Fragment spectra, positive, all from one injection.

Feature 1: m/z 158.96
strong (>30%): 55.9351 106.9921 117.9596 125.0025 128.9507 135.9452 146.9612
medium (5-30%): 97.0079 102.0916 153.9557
Likely inorganic or metal-containing ion. Confidence 0.80. Retention 4.0 min.

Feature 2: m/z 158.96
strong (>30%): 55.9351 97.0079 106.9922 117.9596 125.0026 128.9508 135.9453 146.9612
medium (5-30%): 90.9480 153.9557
Likely inorganic or metal-containing ion. Confidence 0.80. Retention 4.1 min.

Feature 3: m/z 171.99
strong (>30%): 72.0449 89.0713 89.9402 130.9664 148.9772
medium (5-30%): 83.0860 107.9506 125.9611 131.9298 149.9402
Likely inorganic or metal-containing ion. Confidence 0.80. Retention 4.2 min.

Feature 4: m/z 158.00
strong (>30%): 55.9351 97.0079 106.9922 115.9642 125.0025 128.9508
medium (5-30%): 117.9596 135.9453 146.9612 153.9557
Likely inorganic or metal-containing ion. Confidence 0.80. Retention 4.2 min.

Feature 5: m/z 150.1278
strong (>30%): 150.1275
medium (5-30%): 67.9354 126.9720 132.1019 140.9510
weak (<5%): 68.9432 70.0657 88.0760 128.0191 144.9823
Small ions: 70.0657 C4H8N+. Possible markers: 70.0657 (proline immonium). Retention 3.9 min.

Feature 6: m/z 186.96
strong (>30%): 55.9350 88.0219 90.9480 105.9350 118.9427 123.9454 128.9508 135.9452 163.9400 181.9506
Likely inorganic or metal-containing ion. Confidence 0.80. Retention 4.0 min.

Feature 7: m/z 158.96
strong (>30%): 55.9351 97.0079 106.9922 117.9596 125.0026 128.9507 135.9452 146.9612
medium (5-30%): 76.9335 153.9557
Likely inorganic or metal-containing ion. Confidence 0.80. Retention 4.2 min.

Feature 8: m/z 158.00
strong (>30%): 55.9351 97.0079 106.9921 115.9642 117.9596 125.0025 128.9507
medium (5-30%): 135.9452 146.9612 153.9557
Likely inorganic or metal-containing ion. Confidence 0.80. Retention 4.2 min.

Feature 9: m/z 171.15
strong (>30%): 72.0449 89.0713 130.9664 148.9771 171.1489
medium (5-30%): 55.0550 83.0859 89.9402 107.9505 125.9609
Small ions: 89.0713 C3H9N2O+, 83.0859 C6H11+, 72.0449 C3H6NO+. Retention 4.0 min.

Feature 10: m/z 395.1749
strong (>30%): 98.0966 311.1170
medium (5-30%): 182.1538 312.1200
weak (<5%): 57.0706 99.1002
Small ions: 98.0966 C6H12N+. Retention 4.0 min.

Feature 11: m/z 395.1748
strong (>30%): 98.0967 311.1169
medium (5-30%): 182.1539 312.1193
Small ions: 98.0967 C6H12N+. Retention 4.2 min.

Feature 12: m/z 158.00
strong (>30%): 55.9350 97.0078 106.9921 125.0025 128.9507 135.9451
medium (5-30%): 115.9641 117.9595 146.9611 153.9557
Likely inorganic or metal-containing ion. Confidence 0.80. Retention 4.0 min.

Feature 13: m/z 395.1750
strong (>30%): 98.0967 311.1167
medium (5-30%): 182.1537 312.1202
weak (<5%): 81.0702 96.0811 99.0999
Small ions: 98.0967 C6H12N+. Retention 4.1 min.

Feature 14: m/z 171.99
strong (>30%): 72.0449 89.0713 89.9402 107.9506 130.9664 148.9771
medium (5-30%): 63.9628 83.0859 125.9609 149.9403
Likely inorganic or metal-containing ion. Confidence 0.80. Retention 4.1 min.

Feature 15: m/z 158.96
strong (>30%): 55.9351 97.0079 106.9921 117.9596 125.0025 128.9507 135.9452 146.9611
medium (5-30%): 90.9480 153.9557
Likely inorganic or metal-containing ion. Confidence 0.80. Retention 4.1 min.

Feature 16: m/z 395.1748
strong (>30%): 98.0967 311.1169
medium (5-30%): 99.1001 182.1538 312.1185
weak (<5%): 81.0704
Small ions: 98.0967 C6H12N+. Retention 4.2 min.

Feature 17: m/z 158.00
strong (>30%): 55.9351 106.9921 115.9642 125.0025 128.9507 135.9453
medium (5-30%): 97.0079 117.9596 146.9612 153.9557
Likely inorganic or metal-containing ion. Confidence 0.80. Retention 4.1 min.

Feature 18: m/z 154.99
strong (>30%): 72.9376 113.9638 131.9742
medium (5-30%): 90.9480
Likely inorganic or metal-containing ion. Confidence 0.80. Retention 4.0 min.

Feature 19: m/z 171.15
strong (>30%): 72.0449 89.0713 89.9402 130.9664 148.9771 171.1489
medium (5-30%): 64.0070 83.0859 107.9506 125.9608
Small ions: 89.0713 C3H9N2O+, 83.0859 C6H11+, 72.0449 C3H6NO+. Retention 4.1 min.

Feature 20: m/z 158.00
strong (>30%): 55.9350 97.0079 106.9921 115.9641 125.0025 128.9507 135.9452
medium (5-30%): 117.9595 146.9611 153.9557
Likely inorganic or metal-containing ion. Confidence 0.80. Retention 4.0 min.

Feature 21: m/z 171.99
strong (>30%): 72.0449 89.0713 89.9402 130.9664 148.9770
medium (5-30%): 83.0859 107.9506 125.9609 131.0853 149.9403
Likely inorganic or metal-containing ion. Confidence 0.80. Retention 4.0 min.

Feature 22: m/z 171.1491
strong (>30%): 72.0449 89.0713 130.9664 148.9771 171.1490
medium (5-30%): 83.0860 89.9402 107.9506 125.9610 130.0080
Small ions: 89.0713 C3H9N2O+, 83.0860 C6H11+, 72.0449 C3H6NO+. Retention 4.2 min.

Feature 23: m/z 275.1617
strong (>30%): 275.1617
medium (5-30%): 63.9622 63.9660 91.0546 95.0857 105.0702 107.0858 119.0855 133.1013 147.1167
Small ions: 147.1167 C11H15+, 119.0855 C9H11+, 107.0858 C8H11+, 105.0702 C8H9+, 95.0857 C7H11+, 91.0546 C7H7+. Possible markers: 91.0546 (benzyl or tropylium). Retention 4.1 min.

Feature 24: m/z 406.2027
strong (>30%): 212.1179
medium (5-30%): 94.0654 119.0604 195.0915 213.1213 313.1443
Small ions: 119.0604 C7H7N2+, 94.0654 C6H8N+. Retention 4.2 min.

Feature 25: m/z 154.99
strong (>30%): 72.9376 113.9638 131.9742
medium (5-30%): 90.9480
Likely inorganic or metal-containing ion. Confidence 0.80. Retention 4.1 min.

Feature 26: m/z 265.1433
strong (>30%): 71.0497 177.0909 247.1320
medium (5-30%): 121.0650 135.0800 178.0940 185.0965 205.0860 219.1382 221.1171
Small ions: 121.0650 C8H9O+, 71.0497 C4H7O+. Retention 4.0 min.

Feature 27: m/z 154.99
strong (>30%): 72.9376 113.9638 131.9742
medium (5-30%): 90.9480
Likely inorganic or metal-containing ion. Confidence 0.80. Retention 4.2 min.

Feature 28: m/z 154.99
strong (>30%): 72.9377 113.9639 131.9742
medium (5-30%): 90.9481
Likely inorganic or metal-containing ion. Confidence 0.80. Retention 4.1 min.

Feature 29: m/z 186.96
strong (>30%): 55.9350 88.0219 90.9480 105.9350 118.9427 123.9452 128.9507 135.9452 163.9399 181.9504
Likely inorganic or metal-containing ion. Confidence 0.80. Retention 4.0 min.

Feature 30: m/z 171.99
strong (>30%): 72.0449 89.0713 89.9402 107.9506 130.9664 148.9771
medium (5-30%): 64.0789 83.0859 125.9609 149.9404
Likely inorganic or metal-containing ion. Confidence 0.80. Retention 4.2 min.

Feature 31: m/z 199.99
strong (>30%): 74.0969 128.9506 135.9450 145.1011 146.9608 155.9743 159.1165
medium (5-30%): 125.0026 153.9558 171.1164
Reads as iron adduct ion (FeC4H13O3Cl+). Confidence 0.94. Retention 4.0 min.

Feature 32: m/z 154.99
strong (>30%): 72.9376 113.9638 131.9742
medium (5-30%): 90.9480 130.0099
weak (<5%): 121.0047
Likely inorganic or metal-containing ion. Confidence 0.80. Retention 4.2 min.

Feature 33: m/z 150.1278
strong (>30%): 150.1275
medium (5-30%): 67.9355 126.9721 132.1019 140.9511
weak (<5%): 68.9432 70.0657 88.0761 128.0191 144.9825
Small ions: 70.0657 C4H8N+. Possible markers: 70.0657 (proline immonium). Retention 4.1 min.

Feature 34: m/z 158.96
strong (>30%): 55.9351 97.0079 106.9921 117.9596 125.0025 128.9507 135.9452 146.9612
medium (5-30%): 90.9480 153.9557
Likely inorganic or metal-containing ion. Confidence 0.80. Retention 4.0 min.

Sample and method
Source: Euphorbiaceae
MS platform: Q-Exactive Plus
Preparation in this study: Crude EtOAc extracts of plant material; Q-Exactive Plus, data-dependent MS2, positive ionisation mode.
Sample metadata: setting: New Caledonia; material: plant crude extract; extract: ethyl acetate; method: Q-Exactive Plus, ddMS2, positive mode
Data set: New Caledonian Euphorbiaceae part1
